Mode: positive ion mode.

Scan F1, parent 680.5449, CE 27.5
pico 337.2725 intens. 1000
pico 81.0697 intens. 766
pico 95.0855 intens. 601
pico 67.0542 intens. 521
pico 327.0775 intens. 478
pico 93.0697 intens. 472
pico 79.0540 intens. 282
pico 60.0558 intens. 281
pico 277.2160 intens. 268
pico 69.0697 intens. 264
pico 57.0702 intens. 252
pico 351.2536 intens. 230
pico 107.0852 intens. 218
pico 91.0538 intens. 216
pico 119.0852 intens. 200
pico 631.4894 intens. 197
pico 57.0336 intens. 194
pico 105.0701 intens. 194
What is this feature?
Ion formula probably C40H74NO7+.
Peak formulas, by exact mass: 57.0336 = C3H5O+ | 57.0702 = C4H9+ | 67.0542 = C5H7+ | 69.0697 = C5H9+ | 79.0540 = C6H7+ | 81.0697 = C6H9+ | 91.0538 = C7H7+ | 93.0697 = C7H9+ | 95.0855 = C7H11+ | 105.0701 = C8H9+ | 107.0852 = C8H11+ | 119.0852 = C9H11+ | 277.2160 = C18H29O2+ | 337.2725 = C21H37O3+ | 351.2536 = C21H35O4+

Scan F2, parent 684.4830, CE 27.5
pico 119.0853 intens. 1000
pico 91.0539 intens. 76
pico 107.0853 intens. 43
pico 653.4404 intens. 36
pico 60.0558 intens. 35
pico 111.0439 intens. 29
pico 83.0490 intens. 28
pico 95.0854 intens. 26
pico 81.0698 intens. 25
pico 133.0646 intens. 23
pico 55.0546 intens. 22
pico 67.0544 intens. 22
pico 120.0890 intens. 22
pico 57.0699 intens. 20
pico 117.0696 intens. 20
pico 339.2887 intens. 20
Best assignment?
Formula candidates: C41H66NO7+ (score 0.73, explains 88%). The first would be C41H65NO7 as [M+H]+. Assuming C41H66NO7+: assigned ions: 119.0853 C9H11+, 107.0853 C8H11+, 91.0539 C7H7+.

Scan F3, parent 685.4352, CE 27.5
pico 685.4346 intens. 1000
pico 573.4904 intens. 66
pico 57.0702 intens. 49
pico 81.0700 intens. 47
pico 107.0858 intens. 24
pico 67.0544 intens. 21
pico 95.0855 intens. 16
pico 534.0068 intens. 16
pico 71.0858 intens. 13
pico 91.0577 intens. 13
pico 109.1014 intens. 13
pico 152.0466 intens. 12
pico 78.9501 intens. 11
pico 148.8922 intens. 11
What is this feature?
By mass alone: 109.1014 C8H13+, 107.0858 C8H11+, 95.0855 C7H11+, 81.0700 C6H9+, 71.0858 C5H11+, 67.0544 C5H7+, 57.0702 C4H9+.

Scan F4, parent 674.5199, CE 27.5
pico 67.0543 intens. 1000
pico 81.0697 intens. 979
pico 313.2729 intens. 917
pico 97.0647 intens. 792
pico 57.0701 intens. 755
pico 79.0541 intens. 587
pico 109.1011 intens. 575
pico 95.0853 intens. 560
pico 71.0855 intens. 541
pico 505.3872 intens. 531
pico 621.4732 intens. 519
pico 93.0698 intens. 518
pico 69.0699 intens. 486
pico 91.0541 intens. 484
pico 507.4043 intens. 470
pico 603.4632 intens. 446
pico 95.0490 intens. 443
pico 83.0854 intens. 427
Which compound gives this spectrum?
Formula candidates: C37H72NO9+ (score 0.72, explains 91%). Assuming C37H72NO9+: peaks explained: 621.4732 C37H65O7+, 603.4632 C37H63O6+, 313.2729 C19H37O3+, 109.1011 C8H13+, 97.0647 C6H9O+, 95.0853 C7H11+, 95.0490 C6H7O+, 93.0698 C7H9+, 91.0541 C7H7+, 83.0854 C6H11+, 81.0697 C6H9+, 79.0541 C6H7+, 71.0855 C5H11+, 69.0699 C5H9+, 67.0543 C5H7+, 57.0701 C4H9+.

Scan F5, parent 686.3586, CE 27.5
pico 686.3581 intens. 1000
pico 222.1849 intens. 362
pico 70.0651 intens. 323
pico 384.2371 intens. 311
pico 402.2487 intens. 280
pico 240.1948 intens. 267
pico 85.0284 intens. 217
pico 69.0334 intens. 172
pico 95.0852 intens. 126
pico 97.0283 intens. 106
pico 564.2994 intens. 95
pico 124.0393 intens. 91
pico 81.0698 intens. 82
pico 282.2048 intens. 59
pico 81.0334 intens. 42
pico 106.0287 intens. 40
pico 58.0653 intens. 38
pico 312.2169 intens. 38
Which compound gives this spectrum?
Formula candidates: C30H56NO16+ (score 0.73, explains 94%). Assuming C30H56NO16+: fragment formulas: 564.2994 C26H46NO12+, 402.2487 C20H36NO7+, 384.2371 C20H34NO6+, 312.2169 C17H30NO4+, 240.1948 C14H26NO2+, 222.1849 C14H24NO+, 97.0283 C5H5O2+, 95.0852 C7H11+, 85.0284 C4H5O2+, 81.0698 C6H9+, 81.0334 C5H5O+, 69.0334 C4H5O+.

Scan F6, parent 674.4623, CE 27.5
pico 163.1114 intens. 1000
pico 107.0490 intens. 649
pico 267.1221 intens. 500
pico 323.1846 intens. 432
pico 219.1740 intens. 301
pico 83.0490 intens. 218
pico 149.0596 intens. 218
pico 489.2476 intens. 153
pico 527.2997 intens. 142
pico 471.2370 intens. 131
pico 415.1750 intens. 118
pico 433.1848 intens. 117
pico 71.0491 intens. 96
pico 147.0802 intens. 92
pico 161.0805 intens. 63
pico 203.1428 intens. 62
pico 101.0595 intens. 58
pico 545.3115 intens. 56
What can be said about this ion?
Likely CC(C)(C)c1cc(CCC(=O)OCC(CO)(CO)COC(=O)CCc2cc(C(C)(C)C)c(O)c(C(C)(C)C)c2)cc(C(C)(C)C)c1O (C39H60O8, [M+NH4]+).
Structure candidates for C39H60O8 [M+NH4]+, most likely first: CC(C)(C)c1cc(CCC(=O)OCC(CO)(CO)COC(=O)CCc2cc(C(C)(C)C)c(O)c(C(C)(C)C)c2)cc(C(C)(C)C)c1O (0.75) | other (0.25)
Peak formulas, by exact mass: 71.0491 = C4H7O+ | 83.0490 = C5H7O+ | 101.0595 = C5H9O2+ | 107.0490 = C7H7O+ hydroxybenzyl | 147.0802 = C10H11O+ | 149.0596 = C9H9O2+ | 161.0805 = C7H13O4+ | 163.1114 = C11H15O+ | 203.1428 = C14H19O+ | 219.1740 = C15H23O+ (*Cc1cc(C(C)(C)C)c(O)c(C(C)(C)C)c1) | 267.1221 = C14H19O5+ | 323.1846 = C18H27O5+ | 433.1848 = C23H29O8+ | 489.2476 = C27H37O8+ | 545.3115 = C31H45O8+

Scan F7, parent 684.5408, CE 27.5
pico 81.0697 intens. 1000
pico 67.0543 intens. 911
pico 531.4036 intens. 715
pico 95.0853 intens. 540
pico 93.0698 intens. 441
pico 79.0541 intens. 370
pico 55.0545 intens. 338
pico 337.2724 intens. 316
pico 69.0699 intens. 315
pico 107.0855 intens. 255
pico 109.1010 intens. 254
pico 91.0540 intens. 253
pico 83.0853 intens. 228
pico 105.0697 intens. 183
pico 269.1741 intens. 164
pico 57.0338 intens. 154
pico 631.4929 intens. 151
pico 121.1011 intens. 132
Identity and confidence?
Formula candidates: C39H74NO8+ (score 0.85, explains 92%). Assuming C39H74NO8+: peaks explained: 631.4929 C39H67O6+, 337.2724 C21H37O3+, 269.1741 C15H25O4+, 121.1011 C9H13+, 109.1010 C8H13+, 107.0855 C8H11+, 105.0697 C8H9+, 95.0853 C7H11+, 93.0698 C7H9+, 91.0540 C7H7+, 83.0853 C6H11+, 81.0697 C6H9+, 79.0541 C6H7+, 69.0699 C5H9+, 67.0543 C5H7+, 57.0338 C3H5O+, 55.0545 C4H7+.

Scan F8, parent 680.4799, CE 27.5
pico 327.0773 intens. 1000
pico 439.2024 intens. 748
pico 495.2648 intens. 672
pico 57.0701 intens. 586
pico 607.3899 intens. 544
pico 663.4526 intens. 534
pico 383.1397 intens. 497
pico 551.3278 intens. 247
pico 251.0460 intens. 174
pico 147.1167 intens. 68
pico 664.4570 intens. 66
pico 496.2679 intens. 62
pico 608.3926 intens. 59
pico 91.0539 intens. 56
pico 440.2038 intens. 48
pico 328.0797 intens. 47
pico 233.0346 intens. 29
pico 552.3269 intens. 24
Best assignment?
Likely Tris(2,4-di-tert-butylphenyl)phosphate, CC(C)(C)c1ccc(OP(=O)(Oc2ccc(C(C)(C)C)cc2C(C)(C)C)Oc2ccc(C(C)(C)C)cc2C(C)(C)C)c(C(C)(C)C)c1 (C42H63O4P, [M+NH4]+).
Structure candidates for C42H63O4P [M+NH4]+, most likely first: Tris(2,4-di-tert-butylphenyl)phosphate, CC(C)(C)c1ccc(OP(=O)(Oc2ccc(C(C)(C)C)cc2C(C)(C)C)Oc2ccc(C(C)(C)C)cc2C(C)(C)C)c(C(C)(C)C)c1 (0.72) | other (0.28)
Peak formulas, by exact mass: 57.0701 = C4H9+ (*C(C)(C)C) | 91.0539 = C7H7+ | 147.1167 = C11H15+ | 251.0460 = C12H12O4P+ | 327.0773 = C18H16O4P+ | 383.1397 = C22H24O4P+ | 439.2024 = C26H32O4P+ | 495.2648 = C30H40O4P+ | 551.3278 = C34H48O4P+ | 607.3899 = C38H56O4P+ (loss of C4H11N) | 663.4526 = C42H64O4P+ (loss of NH3)

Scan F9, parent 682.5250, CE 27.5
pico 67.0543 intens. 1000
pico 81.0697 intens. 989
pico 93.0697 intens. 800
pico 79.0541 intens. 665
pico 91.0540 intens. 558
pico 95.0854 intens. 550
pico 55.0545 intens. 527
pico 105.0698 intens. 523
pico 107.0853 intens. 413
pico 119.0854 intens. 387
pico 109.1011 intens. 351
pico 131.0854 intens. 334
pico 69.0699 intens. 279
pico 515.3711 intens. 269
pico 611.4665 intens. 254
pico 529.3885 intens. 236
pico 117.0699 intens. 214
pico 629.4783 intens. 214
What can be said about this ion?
Formula candidates: C39H72NO8+ (score 0.86, explains 92%). Assuming C39H72NO8+: fragment formulas: 629.4783 C39H65O6+, 611.4665 C39H63O5+, 131.0854 C10H11+, 119.0854 C9H11+, 117.0699 C9H9+, 109.1011 C8H13+, 107.0853 C8H11+, 105.0698 C8H9+, 95.0854 C7H11+, 93.0697 C7H9+, 91.0540 C7H7+, 81.0697 C6H9+, 79.0541 C6H7+, 69.0699 C5H9+, 67.0543 C5H7+, 55.0545 C4H7+.

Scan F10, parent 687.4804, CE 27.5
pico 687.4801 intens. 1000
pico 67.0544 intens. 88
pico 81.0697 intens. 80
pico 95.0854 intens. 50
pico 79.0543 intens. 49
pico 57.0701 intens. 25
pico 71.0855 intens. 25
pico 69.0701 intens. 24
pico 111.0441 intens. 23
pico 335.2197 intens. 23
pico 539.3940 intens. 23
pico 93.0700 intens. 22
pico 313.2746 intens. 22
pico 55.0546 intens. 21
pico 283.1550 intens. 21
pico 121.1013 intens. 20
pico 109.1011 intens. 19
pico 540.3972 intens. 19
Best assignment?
Formula candidates: C39H68NaO8+ (score 0.34, explains 91%). By mass alone: 121.1013 C9H13+, 111.0441 C6H7O2+, 109.1011 C8H13+, 95.0854 C7H11+, 93.0700 C7H9+, 81.0697 C6H9+, 79.0543 C6H7+, 71.0855 C5H11+, 69.0701 C5H9+, 67.0544 C5H7+, 57.0701 C4H9+, 55.0546 C4H7+.

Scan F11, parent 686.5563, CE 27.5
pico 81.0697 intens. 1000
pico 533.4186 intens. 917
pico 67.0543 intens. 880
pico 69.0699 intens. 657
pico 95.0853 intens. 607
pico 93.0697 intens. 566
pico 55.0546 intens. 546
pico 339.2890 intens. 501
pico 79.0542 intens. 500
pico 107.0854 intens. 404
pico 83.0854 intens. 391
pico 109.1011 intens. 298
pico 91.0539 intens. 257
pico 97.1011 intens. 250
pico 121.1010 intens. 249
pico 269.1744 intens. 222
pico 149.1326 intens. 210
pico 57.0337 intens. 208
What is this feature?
Ion formula probably C39H76NO8+.
Peak formulas, by exact mass: 55.0546 = C4H7+ | 57.0337 = C3H5O+ | 67.0543 = C5H7+ | 69.0699 = C5H9+ | 79.0542 = C6H7+ | 81.0697 = C6H9+ | 83.0854 = C6H11+ | 91.0539 = C7H7+ | 93.0697 = C7H9+ | 95.0853 = C7H11+ | 97.1011 = C7H13+ | 107.0854 = C8H11+ | 109.1011 = C8H13+ | 121.1010 = C9H13+ | 149.1326 = C11H17+ | 269.1744 = C15H25O4+ | 339.2890 = C21H39O3+

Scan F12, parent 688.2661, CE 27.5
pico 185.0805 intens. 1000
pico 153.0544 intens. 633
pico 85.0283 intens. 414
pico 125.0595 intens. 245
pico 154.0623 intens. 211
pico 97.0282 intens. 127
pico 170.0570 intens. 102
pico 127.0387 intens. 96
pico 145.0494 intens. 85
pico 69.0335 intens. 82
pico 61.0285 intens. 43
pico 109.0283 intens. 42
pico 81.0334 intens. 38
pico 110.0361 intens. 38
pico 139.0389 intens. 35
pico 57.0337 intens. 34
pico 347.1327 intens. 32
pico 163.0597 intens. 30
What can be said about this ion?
Likely formula C27H42O19 ([M+NH4]+, ion C27H46NO19+).
Structure candidates for C27H42O19 [M+NH4]+, most likely first: COc1cc(OC2OC(CO)C(O)C(OC3OC(CO)C(O)C(O)C3O)C2OC2OC(CO)C(O)C(O)C2O)cc(OC)c1OC (0.10) | COc1cc(OC2OC(COC3OC(COC4OC(CO)C(O)C(O)C4O)C(O)C(O)C3O)C(O)C(O)C2O)cc(OC)c1OC (in silico) (0.06) | other (0.84)
Peak formulas, by exact mass: 61.0285 = C2H5O2+ | 69.0335 = C4H5O+ | 85.0283 = C4H5O2+ | 97.0282 = C5H5O2+ | 109.0283 = C6H5O2+ | 125.0595 = C7H9O2+ | 127.0387 = C6H7O3+ | 145.0494 = C6H9O4+ | 153.0544 = C8H9O3+ | 154.0623 = C8H10O3+• | 170.0570 = C8H10O4+• | 185.0805 = C9H13O4+

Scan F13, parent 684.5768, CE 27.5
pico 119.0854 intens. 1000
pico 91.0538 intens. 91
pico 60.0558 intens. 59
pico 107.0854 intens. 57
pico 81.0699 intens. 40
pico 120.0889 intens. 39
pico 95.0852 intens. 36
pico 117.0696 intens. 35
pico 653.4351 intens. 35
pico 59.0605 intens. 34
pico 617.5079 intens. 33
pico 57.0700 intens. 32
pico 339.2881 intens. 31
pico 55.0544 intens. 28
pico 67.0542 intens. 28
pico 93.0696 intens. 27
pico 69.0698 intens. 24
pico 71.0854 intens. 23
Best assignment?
By mass alone: 119.0854 C9H11+, 107.0854 C8H11+, 91.0538 C7H7+.

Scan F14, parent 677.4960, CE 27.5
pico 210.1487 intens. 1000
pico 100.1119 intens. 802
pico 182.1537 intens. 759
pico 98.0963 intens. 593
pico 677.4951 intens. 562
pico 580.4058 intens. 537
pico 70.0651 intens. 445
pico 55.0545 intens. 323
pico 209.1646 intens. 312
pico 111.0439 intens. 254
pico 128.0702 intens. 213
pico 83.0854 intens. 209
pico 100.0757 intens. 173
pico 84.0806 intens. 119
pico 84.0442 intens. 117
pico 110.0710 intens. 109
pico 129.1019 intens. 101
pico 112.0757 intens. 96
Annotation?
Formula candidates: C36H65N6O6+ (score 0.67, explains 100%); C35H69N2O10+ (score 0.15, explains 97%). The first would be C36H64N6O6 as [M+H]+. Assuming C36H65N6O6+: main product ions: 580.4058 C30H54N5O6+, 210.1487 C12H20NO2+, 209.1646 C12H21N2O+, 182.1537 C11H20NO+, 129.1019 C6H13N2O+, 128.0702 C6H10NO2+, 112.0757 C6H10NO+, 111.0439 C6H7O2+, 110.0710 C5H8N3+, 100.1119 C6H14N+, 100.0757 C5H10NO+, 98.0963 C6H12N+, 84.0806 C5H10N+, 84.0442 C4H6NO+, 83.0854 C6H11+, 70.0651 C4H8N+, 55.0545 C4H7+.

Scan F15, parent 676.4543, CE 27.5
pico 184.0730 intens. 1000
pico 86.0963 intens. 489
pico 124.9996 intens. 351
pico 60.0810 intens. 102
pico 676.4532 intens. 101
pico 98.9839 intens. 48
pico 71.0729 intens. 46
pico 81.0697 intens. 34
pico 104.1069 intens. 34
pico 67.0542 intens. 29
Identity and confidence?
Ion formula probably C35H67NO9P+.
Peak formulas, by exact mass: 60.0810 = C3H10N+ | 86.0963 = C5H12N+ | 98.9839 = H4O4P+ | 124.9996 = C2H6O4P+ | 184.0730 = C5H15NO4P+ | 676.4532 = C35H67NO9P+ (precursor)

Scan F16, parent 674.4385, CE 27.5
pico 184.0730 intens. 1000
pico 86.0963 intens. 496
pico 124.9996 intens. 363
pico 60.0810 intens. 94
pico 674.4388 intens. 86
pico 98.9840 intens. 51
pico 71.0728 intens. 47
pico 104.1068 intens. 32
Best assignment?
Ion formula probably C35H65NO9P+.
Peak formulas, by exact mass: 60.0810 = C3H10N+ | 86.0963 = C5H12N+ | 98.9840 = H4O4P+ | 124.9996 = C2H6O4P+ | 184.0730 = C5H15NO4P+ | 674.4388 = C35H65NO9P+ (precursor)

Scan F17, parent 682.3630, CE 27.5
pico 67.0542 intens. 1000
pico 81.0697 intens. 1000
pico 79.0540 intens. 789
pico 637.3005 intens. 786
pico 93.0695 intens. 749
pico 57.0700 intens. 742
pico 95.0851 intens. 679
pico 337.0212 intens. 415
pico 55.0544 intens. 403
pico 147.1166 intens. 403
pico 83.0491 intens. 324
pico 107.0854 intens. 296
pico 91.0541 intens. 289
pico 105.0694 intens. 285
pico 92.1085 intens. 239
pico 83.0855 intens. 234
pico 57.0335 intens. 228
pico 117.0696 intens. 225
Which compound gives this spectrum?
Formula candidates: C31H56NO15+ (score 0.43, explains 90%). By mass alone: 147.1166 C11H15+, 117.0696 C9H9+, 107.0854 C8H11+, 105.0694 C8H9+, 95.0851 C7H11+, 93.0695 C7H9+, 91.0541 C7H7+, 83.0855 C6H11+, 83.0491 C5H7O+, 81.0697 C6H9+, 79.0540 C6H7+, 67.0542 C5H7+, 57.0700 C4H9+, 57.0335 C3H5O+, 55.0544 C4H7+.

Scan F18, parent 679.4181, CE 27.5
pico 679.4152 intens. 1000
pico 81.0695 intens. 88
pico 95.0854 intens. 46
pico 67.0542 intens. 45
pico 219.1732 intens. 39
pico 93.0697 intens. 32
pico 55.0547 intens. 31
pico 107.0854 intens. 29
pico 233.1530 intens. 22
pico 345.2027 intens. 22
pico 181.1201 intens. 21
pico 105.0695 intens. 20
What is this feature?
Formula candidates: C39H60NaO8+ (score 0.37, explains 100%). By mass alone: 107.0854 C8H11+, 105.0695 C8H9+, 95.0854 C7H11+, 93.0697 C7H9+, 81.0695 C6H9+, 67.0542 C5H7+, 55.0547 C4H7+.

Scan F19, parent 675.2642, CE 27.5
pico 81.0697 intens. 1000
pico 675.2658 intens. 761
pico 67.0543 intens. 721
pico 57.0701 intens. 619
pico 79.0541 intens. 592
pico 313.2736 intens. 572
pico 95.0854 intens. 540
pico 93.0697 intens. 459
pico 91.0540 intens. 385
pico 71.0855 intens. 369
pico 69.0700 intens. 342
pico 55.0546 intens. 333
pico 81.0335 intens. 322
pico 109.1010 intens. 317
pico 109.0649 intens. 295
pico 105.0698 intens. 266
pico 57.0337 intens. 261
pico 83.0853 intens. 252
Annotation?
Formula candidates: C34H43O14+ (score 0.77, explains 100%). The first would be C34H42O14 as [M+H]+. Assuming C34H43O14+: fragment formulas: 109.1010 C8H13+, 109.0649 C7H9O+, 105.0698 C8H9+, 95.0854 C7H11+, 93.0697 C7H9+, 91.0540 C7H7+, 83.0853 C6H11+, 81.0697 C6H9+, 81.0335 C5H5O+, 79.0541 C6H7+, 71.0855 C5H11+, 69.0700 C5H9+, 67.0543 C5H7+, 57.0701 C4H9+, 57.0337 C3H5O+, 55.0546 C4H7+.

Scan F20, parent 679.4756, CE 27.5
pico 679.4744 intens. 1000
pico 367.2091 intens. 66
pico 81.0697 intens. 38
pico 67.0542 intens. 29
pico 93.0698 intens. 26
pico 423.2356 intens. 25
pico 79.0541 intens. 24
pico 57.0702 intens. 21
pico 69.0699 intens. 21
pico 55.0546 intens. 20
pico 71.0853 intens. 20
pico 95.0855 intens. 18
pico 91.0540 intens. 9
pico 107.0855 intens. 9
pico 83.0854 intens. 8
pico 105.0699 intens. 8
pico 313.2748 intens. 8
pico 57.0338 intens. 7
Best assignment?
Ion formula probably C37H68NaO9+.
Peak formulas, by exact mass: 55.0546 = C4H7+ | 57.0338 = C3H5O+ | 57.0702 = C4H9+ | 67.0542 = C5H7+ | 69.0699 = C5H9+ | 71.0853 = C5H11+ | 79.0541 = C6H7+ | 81.0697 = C6H9+ | 83.0854 = C6H11+ | 91.0540 = C7H7+ | 93.0698 = C7H9+ | 95.0855 = C7H11+ | 105.0699 = C8H9+ | 107.0855 = C8H11+ | 367.2091 = C18H32NaO6+ | 423.2356 = C21H36NaO7+ | 679.4744 = C37H68NaO9+ (precursor)

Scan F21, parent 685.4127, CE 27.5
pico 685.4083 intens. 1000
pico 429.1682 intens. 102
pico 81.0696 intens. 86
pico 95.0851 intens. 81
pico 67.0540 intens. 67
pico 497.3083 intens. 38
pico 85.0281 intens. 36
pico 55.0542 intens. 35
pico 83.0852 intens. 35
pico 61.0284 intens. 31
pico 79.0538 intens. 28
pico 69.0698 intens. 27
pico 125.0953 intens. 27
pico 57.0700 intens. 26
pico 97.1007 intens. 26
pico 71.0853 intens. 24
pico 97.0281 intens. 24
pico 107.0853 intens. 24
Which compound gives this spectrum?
By mass alone: 107.0853 C8H11+, 97.1007 C7H13+, 97.0281 C5H5O2+, 95.0851 C7H11+, 85.0281 C4H5O2+, 83.0852 C6H11+, 81.0696 C6H9+, 79.0538 C6H7+, 71.0853 C5H11+, 69.0698 C5H9+, 67.0540 C5H7+, 61.0284 C2H5O2+, 57.0700 C4H9+, 55.0542 C4H7+.

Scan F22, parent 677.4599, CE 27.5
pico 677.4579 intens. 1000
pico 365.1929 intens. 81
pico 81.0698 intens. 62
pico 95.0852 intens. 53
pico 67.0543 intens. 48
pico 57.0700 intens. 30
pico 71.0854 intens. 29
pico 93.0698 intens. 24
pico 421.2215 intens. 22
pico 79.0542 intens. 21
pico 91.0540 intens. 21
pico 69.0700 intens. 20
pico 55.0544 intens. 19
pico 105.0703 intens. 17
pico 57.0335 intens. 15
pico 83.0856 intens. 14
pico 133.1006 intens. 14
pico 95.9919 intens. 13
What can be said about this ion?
By mass alone: 133.1006 C10H13+, 105.0703 C8H9+, 95.0852 C7H11+, 93.0698 C7H9+, 91.0540 C7H7+, 83.0856 C6H11+, 81.0698 C6H9+, 79.0542 C6H7+, 71.0854 C5H11+, 69.0700 C5H9+, 67.0543 C5H7+, 57.0700 C4H9+, 57.0335 C3H5O+, 55.0544 C4H7+.

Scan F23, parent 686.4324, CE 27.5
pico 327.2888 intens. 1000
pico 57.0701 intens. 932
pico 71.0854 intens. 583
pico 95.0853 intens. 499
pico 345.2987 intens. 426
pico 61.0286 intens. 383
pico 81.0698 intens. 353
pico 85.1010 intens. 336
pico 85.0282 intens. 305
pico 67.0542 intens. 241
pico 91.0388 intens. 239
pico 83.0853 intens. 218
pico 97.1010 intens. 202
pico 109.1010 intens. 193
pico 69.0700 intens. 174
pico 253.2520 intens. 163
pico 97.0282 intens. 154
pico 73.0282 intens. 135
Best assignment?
Ion formula probably C32H64NO14+.
Peak formulas, by exact mass: 57.0701 = C4H9+ | 61.0286 = C2H5O2+ | 67.0542 = C5H7+ | 69.0700 = C5H9+ | 71.0854 = C5H11+ | 73.0282 = C3H5O2+ | 81.0698 = C6H9+ | 83.0853 = C6H11+ | 85.0282 = C4H5O2+ | 85.1010 = C6H13+ | 91.0388 = C3H7O3+ | 95.0853 = C7H11+ | 97.0282 = C5H5O2+ | 97.1010 = C7H13+ | 109.1010 = C8H13+ | 253.2520 = C17H33O+ | 327.2888 = C20H39O3+ | 345.2987 = C20H41O4+

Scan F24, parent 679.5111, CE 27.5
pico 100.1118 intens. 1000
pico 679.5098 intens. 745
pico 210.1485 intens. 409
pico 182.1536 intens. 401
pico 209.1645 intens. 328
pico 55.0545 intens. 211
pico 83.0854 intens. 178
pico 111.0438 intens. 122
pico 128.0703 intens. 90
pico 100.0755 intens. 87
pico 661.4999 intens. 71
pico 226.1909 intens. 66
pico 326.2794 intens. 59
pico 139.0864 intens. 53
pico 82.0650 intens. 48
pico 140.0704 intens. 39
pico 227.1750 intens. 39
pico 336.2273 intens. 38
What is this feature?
Tentatively O=C1CCCCC(=O)NCCCCCCNC(=O)CCCCC(=O)NCCCCCCNC(=O)CCCCC(=O)NCCCCCCN1 or a related isomer (C36H66N6O6, [M+H]+).
Structure candidates for C36H66N6O6 [M+H]+, most likely first: O=C1CCCCC(=O)NCCCCCCNC(=O)CCCCC(=O)NCCCCCCNC(=O)CCCCC(=O)NCCCCCCN1 (0.35) | other (0.65)
Peak formulas, by exact mass: 55.0545 = C4H7+ | 82.0650 = C5H8N+ | 83.0854 = C6H11+ | 100.0755 = C5H10NO+ | 100.1118 = C6H14N+ | 111.0438 = C6H7O2+ | 128.0703 = C6H10NO2+ | 139.0864 = C7H11N2O+ | 182.1536 = C11H20NO+ | 209.1645 = C12H21N2O+ | 210.1485 = C12H20NO2+ | 226.1909 = C12H24N3O+ | 326.2794 = C18H36N3O2+ | 661.4999 = C36H65N6O5+ (loss of H2O) | 679.5098 = C36H67N6O6+ (precursor)

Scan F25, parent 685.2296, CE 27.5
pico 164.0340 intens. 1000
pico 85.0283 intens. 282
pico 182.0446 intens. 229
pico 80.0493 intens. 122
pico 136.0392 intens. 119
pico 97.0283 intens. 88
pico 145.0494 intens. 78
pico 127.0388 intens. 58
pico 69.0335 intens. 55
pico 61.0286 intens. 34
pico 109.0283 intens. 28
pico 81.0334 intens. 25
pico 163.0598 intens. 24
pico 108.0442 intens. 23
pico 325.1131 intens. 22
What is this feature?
Formula candidates: C26H41N2O19+ (score 0.69, explains 98%). Assuming C26H41N2O19+: fragment formulas: 182.0446 C8H8NO4+, 164.0340 C8H6NO3+, 145.0494 C6H9O4+, 136.0392 C7H6NO2+, 127.0388 C6H7O3+, 97.0283 C5H5O2+, 85.0283 C4H5O2+, 80.0493 C5H6N+, 69.0335 C4H5O+.

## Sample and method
Study organism: Triticum aestivum
Mass spectrometer: Q Exactive
Data set: Reference metabolome of Triticum aestivum, several tissues, redundant spectra removed
